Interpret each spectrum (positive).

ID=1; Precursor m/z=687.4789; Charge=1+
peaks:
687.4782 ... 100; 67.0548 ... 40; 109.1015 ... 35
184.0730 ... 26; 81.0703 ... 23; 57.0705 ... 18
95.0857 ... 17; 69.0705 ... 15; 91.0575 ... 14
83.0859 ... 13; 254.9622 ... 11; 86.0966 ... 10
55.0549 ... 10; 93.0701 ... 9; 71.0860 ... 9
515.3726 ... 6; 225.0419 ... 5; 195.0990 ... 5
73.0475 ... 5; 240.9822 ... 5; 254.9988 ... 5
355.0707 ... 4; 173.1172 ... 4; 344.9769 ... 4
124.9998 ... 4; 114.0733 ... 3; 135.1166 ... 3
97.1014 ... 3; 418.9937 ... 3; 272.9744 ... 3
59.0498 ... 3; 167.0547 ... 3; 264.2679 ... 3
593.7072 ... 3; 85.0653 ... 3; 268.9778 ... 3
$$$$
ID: Low-mass fragments fit 173.1172 C9H17O3+, 135.1166 C10H15+, 109.1015 C8H13+, 97.1014 C7H13+, 95.0857 C7H11+, 93.0701 C7H9+, 86.0966 C5H12N+, 85.0653 C5H9O+, 83.0859 C6H11+, 81.0703 C6H9+, 71.0860 C5H11+, 69.0705 C5H9+, 67.0548 C5H7+, 59.0498 C3H7O+, 57.0705 C4H9+, 55.0549 C4H7+. It comes off at 231 s.

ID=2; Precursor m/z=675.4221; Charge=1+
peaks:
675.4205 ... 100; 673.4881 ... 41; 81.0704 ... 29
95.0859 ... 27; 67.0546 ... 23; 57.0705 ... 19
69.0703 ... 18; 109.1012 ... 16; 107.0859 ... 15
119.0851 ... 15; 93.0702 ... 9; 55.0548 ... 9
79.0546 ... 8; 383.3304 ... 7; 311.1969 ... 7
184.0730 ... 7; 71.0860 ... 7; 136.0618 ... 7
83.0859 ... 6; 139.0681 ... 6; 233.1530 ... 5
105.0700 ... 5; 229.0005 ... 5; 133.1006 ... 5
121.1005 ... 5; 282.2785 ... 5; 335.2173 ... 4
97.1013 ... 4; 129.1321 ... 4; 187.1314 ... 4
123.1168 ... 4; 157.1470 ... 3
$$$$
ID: Low-mass fragments fit 136.0618 C5H6N5+, 133.1006 C10H13+, 123.1168 C9H15+, 121.1005 C9H13+, 119.0851 C9H11+, 109.1012 C8H13+, 107.0859 C8H11+, 105.0700 C8H9+, 97.1013 C7H13+, 95.0859 C7H11+, 93.0702 C7H9+, 83.0859 C6H11+, 81.0704 C6H9+, 79.0546 C6H7+, 71.0860 C5H11+, 69.0703 C5H9+, 67.0546 C5H7+, 57.0705 C4H9+, 55.0548 C4H7+. Often a marker: 136.0618 (protonated adenine); isomers are possible. It comes off at 232 s.

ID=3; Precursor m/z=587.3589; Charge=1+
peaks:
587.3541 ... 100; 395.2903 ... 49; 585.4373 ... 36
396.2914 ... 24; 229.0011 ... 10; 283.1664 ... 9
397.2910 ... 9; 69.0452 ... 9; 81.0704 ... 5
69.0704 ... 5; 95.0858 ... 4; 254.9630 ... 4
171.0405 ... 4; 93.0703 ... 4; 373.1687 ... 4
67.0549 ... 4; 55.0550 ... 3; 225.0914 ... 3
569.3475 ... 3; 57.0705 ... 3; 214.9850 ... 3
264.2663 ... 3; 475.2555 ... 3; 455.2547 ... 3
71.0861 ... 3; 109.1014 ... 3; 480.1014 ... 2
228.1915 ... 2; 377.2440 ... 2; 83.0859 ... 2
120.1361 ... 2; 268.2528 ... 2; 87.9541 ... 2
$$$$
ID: Low-mass fragments fit 109.1014 C8H13+, 95.0858 C7H11+, 93.0703 C7H9+, 81.0704 C6H9+, 71.0861 C5H11+, 69.0704 C5H9+, 69.0452 C3H5N2+, 67.0549 C5H7+, 57.0705 C4H9+, 55.0550 C4H7+. It comes off at 232 s.

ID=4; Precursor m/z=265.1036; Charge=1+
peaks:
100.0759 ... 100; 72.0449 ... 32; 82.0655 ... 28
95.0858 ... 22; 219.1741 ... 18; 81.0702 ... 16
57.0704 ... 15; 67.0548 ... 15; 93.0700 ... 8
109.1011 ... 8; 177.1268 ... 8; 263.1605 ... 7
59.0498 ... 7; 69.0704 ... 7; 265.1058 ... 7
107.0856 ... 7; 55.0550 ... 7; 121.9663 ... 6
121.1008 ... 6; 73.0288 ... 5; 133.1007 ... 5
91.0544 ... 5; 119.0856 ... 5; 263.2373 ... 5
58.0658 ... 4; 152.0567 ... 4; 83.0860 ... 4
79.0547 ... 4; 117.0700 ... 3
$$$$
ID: Low-mass fragments fit 121.1008 C9H13+, 109.1011 C8H13+, 107.0856 C8H11+, 100.0759 C5H10NO+, 95.0858 C7H11+, 93.0700 C7H9+, 81.0702 C6H9+, 72.0449 C3H6NO+, 69.0704 C5H9+, 67.0548 C5H7+, 59.0498 C3H7O+, 57.0704 C4H9+, 55.0550 C4H7+. Formula candidates: C10H21N2O2S2+ (score 0.41, explains 83%); C9H17N2O7+ (score 0.12, explains 80%). It comes off at 233 s.

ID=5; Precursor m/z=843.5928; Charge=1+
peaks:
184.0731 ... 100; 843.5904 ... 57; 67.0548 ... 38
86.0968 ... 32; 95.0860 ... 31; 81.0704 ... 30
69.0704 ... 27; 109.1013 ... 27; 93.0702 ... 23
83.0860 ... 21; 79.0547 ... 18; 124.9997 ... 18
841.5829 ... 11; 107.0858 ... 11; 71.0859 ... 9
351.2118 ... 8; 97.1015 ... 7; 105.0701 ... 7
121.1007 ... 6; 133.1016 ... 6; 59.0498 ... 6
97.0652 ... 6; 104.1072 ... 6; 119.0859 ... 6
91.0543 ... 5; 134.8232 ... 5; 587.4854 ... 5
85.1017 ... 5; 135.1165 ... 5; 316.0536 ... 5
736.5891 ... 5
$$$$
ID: Low-mass fragments fit 133.1016 C10H13+, 121.1007 C9H13+, 119.0859 C9H11+, 109.1013 C8H13+, 107.0858 C8H11+, 105.0701 C8H9+, 104.1072 C5H14NO+, 97.1015 C7H13+, 97.0652 C6H9O+, 95.0860 C7H11+, 93.0702 C7H9+, 91.0543 C7H7+, 86.0968 C5H12N+, 85.1017 C6H13+, 83.0860 C6H11+, 81.0704 C6H9+, 79.0547 C6H7+, 71.0859 C5H11+, 69.0704 C5H9+, 67.0548 C5H7+, 59.0498 C3H7O+. It comes off at 234 s.

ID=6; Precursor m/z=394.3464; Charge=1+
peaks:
394.3457 ... 100 <precursor>; 134.0963 ... 49 <C9H12N+>; 322.2522 ... 6 <C23H32N+ (loss of C5H12)>
135.0996 ... 4; 323.2575 ... 4; 57.0705 ... 3 <C4H9+>
184.0729 ... 3; 81.0705 ... 2 <C6H9+>; 71.0860 ... 2
69.0705 ... 2; 149.0231 ... 1; 106.0653 ... 1
264.2681 ... 1
$$$$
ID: [M+H]+ of C28H43N; best candidate, uncertain: DODPA, CC(C)(C)CC(C)(C)c1ccc(Nc2ccc(C(C)(C)CC(C)(C)C)cc2)cc1. It comes off at 236 s.
Chance of each structure for C28H43N [M+H]+: DODPA, CC(C)(C)CC(C)(C)c1ccc(Nc2ccc(C(C)(C)CC(C)(C)C)cc2)cc1 0.68; CCCCCC(C)(C)c1ccc(Nc2ccc(C(C)(C)CCCCC)cc2)cc1 0.12; CCC(C)(C)C(C)(C)c1ccc(Nc2ccc(C(C)(C)C(C)(C)CC)cc2)cc1 0.04; not listed 0.16

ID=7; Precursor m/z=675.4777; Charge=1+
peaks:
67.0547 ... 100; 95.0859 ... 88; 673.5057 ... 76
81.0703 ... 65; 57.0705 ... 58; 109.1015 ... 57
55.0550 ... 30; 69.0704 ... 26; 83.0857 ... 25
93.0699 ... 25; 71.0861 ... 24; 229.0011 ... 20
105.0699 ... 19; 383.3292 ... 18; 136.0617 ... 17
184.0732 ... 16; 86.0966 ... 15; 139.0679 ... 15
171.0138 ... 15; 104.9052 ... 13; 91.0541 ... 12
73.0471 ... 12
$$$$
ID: Low-mass fragments fit 136.0617 C5H6N5+, 109.1015 C8H13+, 105.0699 C8H9+, 95.0859 C7H11+, 93.0699 C7H9+, 91.0541 C7H7+, 86.0966 C5H12N+, 83.0857 C6H11+, 81.0703 C6H9+, 71.0861 C5H11+, 69.0704 C5H9+, 67.0547 C5H7+, 57.0705 C4H9+, 55.0550 C4H7+. Often a marker: 136.0617 (protonated adenine); isomers are possible. It comes off at 237 s.

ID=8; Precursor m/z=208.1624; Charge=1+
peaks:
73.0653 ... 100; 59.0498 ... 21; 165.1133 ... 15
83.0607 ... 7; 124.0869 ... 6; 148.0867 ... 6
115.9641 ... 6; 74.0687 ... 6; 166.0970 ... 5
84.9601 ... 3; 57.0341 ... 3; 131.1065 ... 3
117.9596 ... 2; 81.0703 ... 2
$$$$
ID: Ion C10H23O4+, likely [M+H]+ of C10H22O4; structure open. The selected precursor is its M+1 isotope peak. It comes off at 238 s.

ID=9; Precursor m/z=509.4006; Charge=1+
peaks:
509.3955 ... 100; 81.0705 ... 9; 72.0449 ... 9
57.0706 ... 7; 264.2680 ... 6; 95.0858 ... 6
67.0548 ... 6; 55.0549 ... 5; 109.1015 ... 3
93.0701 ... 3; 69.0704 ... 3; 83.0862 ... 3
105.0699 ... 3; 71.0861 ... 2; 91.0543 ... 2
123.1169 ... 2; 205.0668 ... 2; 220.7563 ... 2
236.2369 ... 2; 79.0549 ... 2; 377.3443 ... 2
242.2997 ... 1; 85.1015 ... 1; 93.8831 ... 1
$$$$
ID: Low-mass fragments fit 123.1169 C9H15+, 109.1015 C8H13+, 105.0699 C8H9+, 95.0858 C7H11+, 93.0701 C7H9+, 91.0543 C7H7+, 85.1015 C6H13+, 83.0862 C6H11+, 81.0705 C6H9+, 79.0549 C6H7+, 72.0449 C3H6NO+, 71.0861 C5H11+, 69.0704 C5H9+, 67.0548 C5H7+, 57.0706 C4H9+, 55.0549 C4H7+. Often a marker: 91.0543 (benzyl or tropylium); isomers are possible. It comes off at 240 s.

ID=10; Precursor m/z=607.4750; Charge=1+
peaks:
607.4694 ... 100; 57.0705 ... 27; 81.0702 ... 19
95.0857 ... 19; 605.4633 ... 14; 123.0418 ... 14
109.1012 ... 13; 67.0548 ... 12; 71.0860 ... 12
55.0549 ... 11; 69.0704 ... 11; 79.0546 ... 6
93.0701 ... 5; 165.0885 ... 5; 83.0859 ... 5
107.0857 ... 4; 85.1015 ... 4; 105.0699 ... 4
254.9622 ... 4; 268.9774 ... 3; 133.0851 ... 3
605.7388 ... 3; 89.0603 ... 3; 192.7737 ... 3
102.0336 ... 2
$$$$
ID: Low-mass fragments fit 109.1012 C8H13+, 107.0857 C8H11+, 105.0699 C8H9+, 102.0336 C7H4N+, 95.0857 C7H11+, 93.0701 C7H9+, 89.0603 C4H9O2+, 85.1015 C6H13+, 83.0859 C6H11+, 81.0702 C6H9+, 79.0546 C6H7+, 71.0860 C5H11+, 69.0704 C5H9+, 67.0548 C5H7+, 57.0705 C4H9+, 55.0549 C4H7+. It comes off at 240 s.

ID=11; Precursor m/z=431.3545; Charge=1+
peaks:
167.0699 ... 100 <C9H11O3+>; 431.3498 ... 54 <precursor>; 151.0751 ... 33 <C9H11O2+>
57.0705 ... 32 <C4H9+>; 71.0860 ... 22 <C5H11+>; 165.0907 ... 20 <C10H13O2+>
137.0593 ... 18 <C8H9O2+>; 95.0858 ... 14 <C7H11+>; 69.0704 ... 11 <C5H9+>
207.1017 ... 11 <C12H15O3+>; 85.1016 ... 11 <C6H13+>; 55.0550 ... 10 <C4H7+>
168.0727 ... 9; 81.0704 ... 9 <C6H9+>; 119.0856 ... 9 <C9H11+>
193.0856 ... 9 <C11H13O3+>; 83.0860 ... 8 <C6H11+>; 165.0542 ... 8 <C9H9O3+>
221.1169 ... 7 <C13H17O3+>; 109.1013 ... 7 <C8H13+>; 229.0011 ... 7
177.0909 ... 7 <C11H13O2+>; 189.0904 ... 6 <C12H13O2+>; 67.0548 ... 6 <C5H7+>
93.0703 ... 6 <C7H9+>; 214.9850 ... 6; 175.0749 ... 6 <C11H11O2+>
97.1017 ... 6 <C7H13+>; 135.0800 ... 5 <C9H11O+>; 171.0130 ... 3
152.0784 ... 3; 161.0594 ... 3; 139.0752 ... 3
311.2946 ... 3; 413.3425 ... 3; 181.0856 ... 3
$$$$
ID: Ion C28H47O3+, likely [M+H]+ of C28H46O3; structure open. It comes off at 240 s.
Chance of each structure for C28H46O3 [M+H]+: CC(=CCC1=C(O)C(C)=C(C)C(=O)C1=O)CCCC(C)CCCC(C)CCCC(C)C 0.25; CC1=C(C)C2=C(CCC(C)(CCCC(C)CCCC(C)CCCC(C)C)O2)C(=O)C1=O 0.19; 2-hexadecyl-2,7,8-trimethyl-3,4-dihydrochromene-5,6-dione, CCCCCCCCCCCCCCCCC1(C)CCC2=C(O1)C(C)=C(C)C(=O)C2=O 0.03; not listed 0.53

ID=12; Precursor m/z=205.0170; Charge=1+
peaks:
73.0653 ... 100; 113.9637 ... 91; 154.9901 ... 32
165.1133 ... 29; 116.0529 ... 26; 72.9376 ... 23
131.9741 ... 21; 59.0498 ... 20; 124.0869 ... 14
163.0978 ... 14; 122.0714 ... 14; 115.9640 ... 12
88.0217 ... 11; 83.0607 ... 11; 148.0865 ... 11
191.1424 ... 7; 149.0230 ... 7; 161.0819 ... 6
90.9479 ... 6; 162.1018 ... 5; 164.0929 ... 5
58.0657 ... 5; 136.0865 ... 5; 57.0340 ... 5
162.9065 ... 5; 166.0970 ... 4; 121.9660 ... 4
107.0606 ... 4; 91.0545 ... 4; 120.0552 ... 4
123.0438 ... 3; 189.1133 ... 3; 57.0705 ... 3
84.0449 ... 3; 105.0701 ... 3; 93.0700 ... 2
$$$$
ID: Reads as iron adduct ion (FeC7H9N4+). It comes off at 241 s.

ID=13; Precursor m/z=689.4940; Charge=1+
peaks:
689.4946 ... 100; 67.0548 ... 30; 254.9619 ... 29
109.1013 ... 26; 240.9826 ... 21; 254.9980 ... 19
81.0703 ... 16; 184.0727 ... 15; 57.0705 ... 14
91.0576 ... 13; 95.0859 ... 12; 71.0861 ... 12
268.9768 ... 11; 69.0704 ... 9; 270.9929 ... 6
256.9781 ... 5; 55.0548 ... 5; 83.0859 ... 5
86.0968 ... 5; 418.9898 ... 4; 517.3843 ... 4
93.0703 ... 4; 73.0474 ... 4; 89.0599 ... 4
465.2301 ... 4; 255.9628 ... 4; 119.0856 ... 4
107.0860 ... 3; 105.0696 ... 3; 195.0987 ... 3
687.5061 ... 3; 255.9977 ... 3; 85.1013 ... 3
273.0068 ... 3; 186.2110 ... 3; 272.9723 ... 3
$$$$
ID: Low-mass fragments fit 119.0856 C9H11+, 109.1013 C8H13+, 107.0860 C8H11+, 105.0696 C8H9+, 95.0859 C7H11+, 93.0703 C7H9+, 89.0599 C4H9O2+, 86.0968 C5H12N+, 85.1013 C6H13+, 83.0859 C6H11+, 81.0703 C6H9+, 71.0861 C5H11+, 69.0704 C5H9+, 67.0548 C5H7+, 57.0705 C4H9+, 55.0548 C4H7+. It comes off at 241 s.

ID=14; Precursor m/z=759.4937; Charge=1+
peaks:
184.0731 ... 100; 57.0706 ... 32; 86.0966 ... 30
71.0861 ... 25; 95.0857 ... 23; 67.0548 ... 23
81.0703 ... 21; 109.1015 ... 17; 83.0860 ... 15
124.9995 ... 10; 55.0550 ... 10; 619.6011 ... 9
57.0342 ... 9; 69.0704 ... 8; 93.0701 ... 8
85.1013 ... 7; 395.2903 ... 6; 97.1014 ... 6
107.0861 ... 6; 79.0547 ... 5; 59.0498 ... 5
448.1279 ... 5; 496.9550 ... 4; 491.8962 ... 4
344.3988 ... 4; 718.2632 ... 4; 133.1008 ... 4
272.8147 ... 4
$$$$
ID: Low-mass fragments fit 109.1015 C8H13+, 107.0861 C8H11+, 97.1014 C7H13+, 95.0857 C7H11+, 93.0701 C7H9+, 86.0966 C5H12N+, 85.1013 C6H13+, 83.0860 C6H11+, 81.0703 C6H9+, 79.0547 C6H7+, 71.0861 C5H11+, 69.0704 C5H9+, 67.0548 C5H7+, 59.0498 C3H7O+, 57.0706 C4H9+, 57.0342 C3H5O+, 55.0550 C4H7+. Formula candidates: C46H67N2O7+ (score 0.10, explains 92%). It comes off at 242 s.

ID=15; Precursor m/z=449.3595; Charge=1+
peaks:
449.3581 ... 100 <precursor>; 57.0705 ... 5 <C4H9+>; 71.0859 ... 4 <C5H11+>
85.1014 ... 4 <C6H13+>; 95.0856 ... 3 <C7H11+>; 81.0701 ... 3 <C6H9+>
109.1011 ... 2 <C8H13+>; 83.0859 ... 1 <C6H11+>; 89.0600 ... 1
149.0225 ... 1; 97.1014 ... 1 <C7H13+>; 67.0547 ... 1 <C5H7+>
55.0549 ... 1 <C4H7+>; 253.1244 ... 1; 69.0702 ... 1 <C5H9+>
447.3828 ... 1; 123.1166 ... 1 <C9H15+>; 196.0684 ... 1
380.3612 ... 1; 149.1320 ... 1 <C11H17+>
$$$$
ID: Ion formula probably C26H50NaO4+. It comes off at 242 s.
Chance of each structure for C26H50O4 [M+Na]+: 2-decanoyloxyhexyl decanoate, CCCCCCCCCC(=O)OCC(CCCC)OC(=O)CCCCCCCCC 0.11; 2-hydroxy myristic acid-C12:0, CCCCCCCCCCCC(=O)OC(CCCCCCCCCCC)CC(=O)O 0.05; 2-dodecanoyloxyethyl dodecanoate, CCCCCCCCCCCC(=O)OCCOC(=O)CCCCCCCCCCC 0.04; not listed 0.80

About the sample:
Instrument: Q Exactive Plus
This injection: run type: pooled QC; method: C8 column, positive mode, Q Exactive Plus
Project: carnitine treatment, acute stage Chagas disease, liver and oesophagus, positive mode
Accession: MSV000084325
